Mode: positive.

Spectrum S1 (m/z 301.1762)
70.0656 (14.6) "C4H8N+"
72.0812 (4.9) "C4H10N+"
82.0654 (3.1)
84.0810 (8.0) "C5H10N+"
86.0967 (8.5) "C5H12N+"
105.0702 (15.1) "C8H9+"
126.0918 (2.7)
130.0868 (3.1)
142.0868 (100.0) "C7H12NO2+"
143.0901 (7.9)
158.1178 (4.0)
202.0869 (3.5)
241.1553 (10.9) "C12H21N2O3+ (loss of C2H4O2)"
301.1765 (25.7) "precursor"
Interpretation: C14H25N2O5+; most likely C14H24N2O5 as [M+H]+. No structure assigned. Likely class: Carboxylic acids and derivatives. Elutes at 1.2 min.

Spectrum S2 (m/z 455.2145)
70.0655 (10.9) "C4H8N+"
72.0812 (9.0) "C4H10N+"
86.0968 (8.0) "C5H12N+"
110.0717 (4.4) "C5H8N3+"
116.0710 (55.4) "C5H10NO2+"
122.0605 (3.5)
195.0772 (50.9) "C9H11N2O3+"
196.0809 (7.5)
223.0717 (100.0) "C10H11N2O4+"
224.0753 (14.3)
229.1556 (7.4) "C11H21N2O3+"
294.1454 (11.9) "C14H20N3O4+"
322.1404 (22.0) "C15H20N3O5+"
323.1443 (5.1)
Interpretation: Tentative composition C20H31N4O8+. This spectrum alone may not be enough to confirm it. Elutes at 1.2 min.

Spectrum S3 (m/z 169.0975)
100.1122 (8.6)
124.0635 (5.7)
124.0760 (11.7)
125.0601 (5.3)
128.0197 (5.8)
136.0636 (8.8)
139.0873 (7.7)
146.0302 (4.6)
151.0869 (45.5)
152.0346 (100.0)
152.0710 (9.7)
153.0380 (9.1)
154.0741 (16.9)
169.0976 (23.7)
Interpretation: The ion is C8H13N2O2+. Some main peaks are unassigned, so the spectrum may be mixed. Elutes at 1.3 min.

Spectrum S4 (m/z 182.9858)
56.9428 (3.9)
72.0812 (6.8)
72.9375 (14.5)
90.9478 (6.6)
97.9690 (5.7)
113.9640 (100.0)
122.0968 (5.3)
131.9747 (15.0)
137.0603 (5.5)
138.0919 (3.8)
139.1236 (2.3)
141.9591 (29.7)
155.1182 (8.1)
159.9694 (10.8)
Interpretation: Likely inorganic or metal-containing ion. Elutes at 1.2 min.

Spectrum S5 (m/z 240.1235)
55.0548 (9.5) "C4H7+"
84.0810 (4.4) "C5H10N+"
101.0599 (17.4) "C5H9O2+"
127.0394 (6.1) "C6H7O3+"
128.0710 (3.2) "C6H10NO2+"
140.0711 (44.8) "C7H10NO2+"
141.0745 (4.2)
170.9144 (5.7)
180.0659 (4.2) "C9H10NO3+ (loss of C3H8O)"
188.9250 (3.8)
193.9308 (10.0)
198.0771 (4.9) "C9H12NO4+ (loss of C3H6)"
223.1080 (3.9)
240.1234 (100.0) "precursor"
Interpretation: Tentative composition C12H18NO4+. Elutes at 1.3 min.

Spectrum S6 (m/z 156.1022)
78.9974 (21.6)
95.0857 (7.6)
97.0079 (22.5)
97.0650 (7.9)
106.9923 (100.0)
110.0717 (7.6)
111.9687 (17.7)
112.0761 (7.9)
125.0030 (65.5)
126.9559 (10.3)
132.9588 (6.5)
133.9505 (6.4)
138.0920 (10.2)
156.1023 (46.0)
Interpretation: The ion is C8H14NO2+. This ion alone may not settle the call. Some main peaks are unassigned, so the spectrum may be mixed. Elutes at 1.2 min.

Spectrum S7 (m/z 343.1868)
70.0655 (23.6) "C4H8N+"
72.0812 (6.9) "C4H10N+"
84.0810 (5.1) "C5H10N+"
86.0967 (15.2) "C5H12N+"
110.0715 (3.9)
116.0709 (6.7) "C5H10NO2+"
129.1027 (4.6) "C6H13N2O+"
130.0867 (3.5) "C6H12NO2+"
185.0925 (11.2) "C8H13N2O3+"
213.0875 (5.5) "C9H13N2O4+"
229.1550 (7.9) "C11H21N2O3+"
243.1338 (4.2) "C11H19N2O4+"
309.1447 (3.1) "C15H21N2O5+ (loss of CH6O)"
343.1869 (100.0) "precursor"
Interpretation: Tentative composition C16H27N2O6+. Elutes at 1.3 min.

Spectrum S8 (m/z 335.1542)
70.0655 (4.9) "C4H8N+"
84.0811 (3.8)
116.0710 (4.7) "C5H10NO2+"
122.0716 (39.2) "C6H8N3+"
123.0751 (2.3)
127.0394 (3.6)
136.0763 (2.8)
144.0483 (13.7) "C6H10NOS+"
192.1137 (100.0) "C10H14N3O+"
193.0981 (3.2)
193.1175 (13.0)
249.0850 (9.6)
317.1500 (6.3)
335.1571 (7.2) "precursor"
Interpretation: C16H23N4O2S+; most likely C16H23N4O2S as [M]+. No structure assigned. Likely class: Diazines. Elutes at 1.2 min.
Chance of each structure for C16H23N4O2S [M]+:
CCCC(=O)Nc1nc(C)ncc1C[n+]1csc(CCO)c1C (in silico): 8%
CCCC(=O)OCCc1sc[n+](Cc2cnc(C)nc2N)c1C (in silico): 8%
something else: 84%

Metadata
MS platform: maXis II
Run type: standard
Data set: Foodomics - Workshop Dataset
Keywords: Foodomics
